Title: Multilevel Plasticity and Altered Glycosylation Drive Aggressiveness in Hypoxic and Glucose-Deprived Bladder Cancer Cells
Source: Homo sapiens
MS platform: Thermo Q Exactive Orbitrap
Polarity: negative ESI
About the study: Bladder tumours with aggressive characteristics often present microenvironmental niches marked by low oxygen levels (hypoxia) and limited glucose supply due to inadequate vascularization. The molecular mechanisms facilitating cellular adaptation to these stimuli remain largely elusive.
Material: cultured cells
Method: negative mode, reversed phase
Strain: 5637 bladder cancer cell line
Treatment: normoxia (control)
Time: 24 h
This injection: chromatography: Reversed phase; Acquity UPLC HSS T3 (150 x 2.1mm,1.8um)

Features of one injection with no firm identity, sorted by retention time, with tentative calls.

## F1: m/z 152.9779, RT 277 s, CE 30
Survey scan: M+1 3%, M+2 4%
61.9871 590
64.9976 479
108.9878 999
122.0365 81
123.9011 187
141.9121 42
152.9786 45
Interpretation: Likely inorganic or metal-containing ion. (p = 0.80)

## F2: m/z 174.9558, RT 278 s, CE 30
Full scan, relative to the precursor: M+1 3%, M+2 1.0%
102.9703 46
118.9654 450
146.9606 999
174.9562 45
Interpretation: Likely inorganic or metal-containing ion. (p = 0.80)

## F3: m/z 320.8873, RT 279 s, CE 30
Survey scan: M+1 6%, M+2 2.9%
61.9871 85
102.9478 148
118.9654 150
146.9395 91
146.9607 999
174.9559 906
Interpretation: Likely inorganic or metal-containing ion. (p = 0.80)

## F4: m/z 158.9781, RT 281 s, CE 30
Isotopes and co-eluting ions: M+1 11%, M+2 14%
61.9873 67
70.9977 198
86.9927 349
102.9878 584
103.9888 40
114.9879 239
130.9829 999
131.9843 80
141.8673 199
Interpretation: Precursor loses CO to 130.9829, CO2 to 114.9879.

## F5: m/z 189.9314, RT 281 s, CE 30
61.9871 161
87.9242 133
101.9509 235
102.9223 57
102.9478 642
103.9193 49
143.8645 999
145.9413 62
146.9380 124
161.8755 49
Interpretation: Likely inorganic or metal-containing ion. (p = 0.80) The spectrum may be mixed.

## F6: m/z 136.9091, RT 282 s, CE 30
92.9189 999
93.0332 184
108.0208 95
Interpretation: Precursor loses CO2 to 92.9189.

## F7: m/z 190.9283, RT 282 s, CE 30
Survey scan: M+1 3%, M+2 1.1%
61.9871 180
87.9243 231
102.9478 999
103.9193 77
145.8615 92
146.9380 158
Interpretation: Likely inorganic or metal-containing ion. (p = 0.80)

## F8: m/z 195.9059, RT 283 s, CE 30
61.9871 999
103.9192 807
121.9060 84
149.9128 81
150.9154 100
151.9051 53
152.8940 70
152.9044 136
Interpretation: Likely inorganic or metal-containing ion. (p = 0.80) The spectrum may be mixed.

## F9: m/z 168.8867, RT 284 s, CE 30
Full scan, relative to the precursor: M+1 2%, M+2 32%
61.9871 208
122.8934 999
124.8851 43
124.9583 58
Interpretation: Likely inorganic or metal-containing ion. (p = 0.80)

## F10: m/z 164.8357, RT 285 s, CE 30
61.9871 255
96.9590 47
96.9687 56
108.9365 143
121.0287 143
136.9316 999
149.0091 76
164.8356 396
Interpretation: Likely inorganic or metal-containing ion. (p = 0.80) The spectrum may be mixed.

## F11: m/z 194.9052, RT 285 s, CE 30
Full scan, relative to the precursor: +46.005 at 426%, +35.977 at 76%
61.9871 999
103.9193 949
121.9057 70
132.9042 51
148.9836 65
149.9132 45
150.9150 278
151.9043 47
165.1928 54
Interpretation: Likely inorganic or metal-containing ion. (p = 0.80)

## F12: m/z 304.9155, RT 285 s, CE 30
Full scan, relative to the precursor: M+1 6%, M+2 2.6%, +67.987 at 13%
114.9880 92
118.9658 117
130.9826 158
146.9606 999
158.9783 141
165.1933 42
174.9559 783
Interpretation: Likely inorganic or metal-containing ion. (p = 0.80)

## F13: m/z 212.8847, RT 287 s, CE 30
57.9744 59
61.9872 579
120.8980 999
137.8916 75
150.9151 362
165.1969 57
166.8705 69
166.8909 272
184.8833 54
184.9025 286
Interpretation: Likely inorganic or metal-containing ion. (p = 0.80)

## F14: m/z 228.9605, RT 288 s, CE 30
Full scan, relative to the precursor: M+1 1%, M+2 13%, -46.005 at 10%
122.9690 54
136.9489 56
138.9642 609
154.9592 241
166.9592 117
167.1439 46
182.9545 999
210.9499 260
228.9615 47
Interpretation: Likely inorganic or metal-containing ion. (p = 0.80)

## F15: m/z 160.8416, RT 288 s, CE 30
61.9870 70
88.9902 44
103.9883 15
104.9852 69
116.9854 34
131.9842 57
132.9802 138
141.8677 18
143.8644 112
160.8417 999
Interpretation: Likely inorganic or metal-containing ion. (p = 0.80)

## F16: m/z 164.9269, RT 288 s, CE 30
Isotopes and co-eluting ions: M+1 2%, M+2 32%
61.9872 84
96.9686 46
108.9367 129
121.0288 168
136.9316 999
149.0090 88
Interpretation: Likely inorganic or metal-containing ion. (p = 0.80)

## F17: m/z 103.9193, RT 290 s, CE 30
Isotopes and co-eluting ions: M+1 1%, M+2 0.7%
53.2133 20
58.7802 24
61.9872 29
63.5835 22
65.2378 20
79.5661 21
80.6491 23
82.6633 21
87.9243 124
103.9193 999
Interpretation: Likely inorganic or metal-containing ion. This scan alone may not settle the call. (p = 0.78)

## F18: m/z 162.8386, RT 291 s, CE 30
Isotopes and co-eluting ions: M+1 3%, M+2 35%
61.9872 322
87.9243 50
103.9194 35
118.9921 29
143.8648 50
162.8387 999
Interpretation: Likely inorganic or metal-containing ion. (p = 0.80)

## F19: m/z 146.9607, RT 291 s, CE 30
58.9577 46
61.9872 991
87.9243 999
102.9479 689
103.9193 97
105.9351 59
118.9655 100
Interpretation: Likely inorganic or metal-containing ion. (p = 0.80) The spectrum may be mixed.

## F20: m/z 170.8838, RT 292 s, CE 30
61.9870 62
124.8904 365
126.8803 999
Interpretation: Likely inorganic or metal-containing ion. (p = 0.80) The spectrum may be mixed.

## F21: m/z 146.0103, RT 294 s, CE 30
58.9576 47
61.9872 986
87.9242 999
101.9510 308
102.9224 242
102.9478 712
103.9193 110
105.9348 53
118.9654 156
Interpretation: Likely inorganic or metal-containing ion. (p = 0.80) The spectrum may be mixed.

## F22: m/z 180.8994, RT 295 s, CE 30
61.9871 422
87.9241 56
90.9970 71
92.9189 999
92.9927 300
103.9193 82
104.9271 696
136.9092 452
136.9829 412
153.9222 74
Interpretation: Likely inorganic or metal-containing ion. (p = 0.80) The spectrum may be mixed.

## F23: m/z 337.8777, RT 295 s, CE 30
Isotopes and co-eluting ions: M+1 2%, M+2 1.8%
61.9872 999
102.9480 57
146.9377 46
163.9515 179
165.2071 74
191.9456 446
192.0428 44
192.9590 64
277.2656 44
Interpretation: Likely inorganic or metal-containing ion. (p = 0.80)

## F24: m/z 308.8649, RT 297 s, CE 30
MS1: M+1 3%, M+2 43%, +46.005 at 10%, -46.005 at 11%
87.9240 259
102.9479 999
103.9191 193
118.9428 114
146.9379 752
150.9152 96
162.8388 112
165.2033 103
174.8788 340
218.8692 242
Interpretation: Likely inorganic or metal-containing ion. (p = 0.80)

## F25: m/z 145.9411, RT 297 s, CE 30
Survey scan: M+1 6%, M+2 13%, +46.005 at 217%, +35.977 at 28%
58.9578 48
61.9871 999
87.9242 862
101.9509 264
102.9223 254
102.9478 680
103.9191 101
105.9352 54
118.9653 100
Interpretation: Likely inorganic or metal-containing ion. (p = 0.80)

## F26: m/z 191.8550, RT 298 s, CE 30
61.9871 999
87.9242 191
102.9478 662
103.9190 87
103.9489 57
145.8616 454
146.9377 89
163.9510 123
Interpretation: Likely inorganic or metal-containing ion. (p = 0.80) The spectrum may be mixed.

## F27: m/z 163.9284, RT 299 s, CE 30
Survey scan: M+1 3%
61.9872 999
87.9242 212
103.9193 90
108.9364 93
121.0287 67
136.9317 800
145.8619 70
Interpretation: Likely inorganic or metal-containing ion. (p = 0.80)

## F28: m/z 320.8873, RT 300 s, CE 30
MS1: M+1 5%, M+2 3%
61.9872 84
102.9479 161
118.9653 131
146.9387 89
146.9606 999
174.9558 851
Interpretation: Likely inorganic or metal-containing ion. (p = 0.80)

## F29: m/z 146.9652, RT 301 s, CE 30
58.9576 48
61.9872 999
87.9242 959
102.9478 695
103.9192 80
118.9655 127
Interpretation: Likely inorganic or metal-containing ion. (p = 0.80) The spectrum may be mixed.

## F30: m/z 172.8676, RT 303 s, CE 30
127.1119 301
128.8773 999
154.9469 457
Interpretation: Likely inorganic or metal-containing ion. This scan alone may not settle the call. (p = 0.78) The spectrum may be mixed.

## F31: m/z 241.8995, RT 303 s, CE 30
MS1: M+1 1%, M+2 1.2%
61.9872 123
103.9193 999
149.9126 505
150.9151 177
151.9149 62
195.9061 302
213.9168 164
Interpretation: Likely inorganic or metal-containing ion. (p = 0.80)

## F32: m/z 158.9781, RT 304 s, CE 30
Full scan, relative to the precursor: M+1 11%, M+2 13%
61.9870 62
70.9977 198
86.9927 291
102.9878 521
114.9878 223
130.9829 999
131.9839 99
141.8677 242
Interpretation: Precursor loses CO to 130.9829, CO2 to 114.9878.

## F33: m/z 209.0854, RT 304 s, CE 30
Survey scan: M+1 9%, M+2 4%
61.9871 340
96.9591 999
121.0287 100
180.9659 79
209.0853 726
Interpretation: Likely inorganic or metal-containing ion. (p = 0.80)

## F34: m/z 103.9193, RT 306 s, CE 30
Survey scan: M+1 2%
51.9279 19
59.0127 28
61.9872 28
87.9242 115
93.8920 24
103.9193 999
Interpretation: Likely inorganic or metal-containing ion. (p = 0.65)
